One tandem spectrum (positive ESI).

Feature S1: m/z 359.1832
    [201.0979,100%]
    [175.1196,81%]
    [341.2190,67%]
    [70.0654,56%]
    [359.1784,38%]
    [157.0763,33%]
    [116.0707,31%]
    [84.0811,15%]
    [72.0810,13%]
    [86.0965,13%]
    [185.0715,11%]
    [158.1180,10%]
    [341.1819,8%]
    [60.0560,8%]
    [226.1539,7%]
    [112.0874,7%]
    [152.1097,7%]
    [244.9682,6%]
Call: Low-mass fragments fit 158.1180 C8H16NO2+, 157.0763 C10H9N2+, 116.0707 C5H10NO2+, 86.0965 C5H12N+, 84.0811 C5H10N+, 72.0810 C4H10N+, 70.0654 C4H8N+. tR 124 s.

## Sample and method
Organism or sample type: Mus musculus
Instrument: Q Exactive
Strain: C57BL/6N
Method: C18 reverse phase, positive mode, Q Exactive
Time: pre sleep deprivation
Extract: methanol-water (1:1)
Latitude and longitude as deposited: 42.06 N, 87.67 W
Treatment: BBS (control)
Sleep: ad libitum
Material: stool
Project: ONR Primary - Stool
Keywords: sleep, GNPS, ONR, Stool, Metabolomics
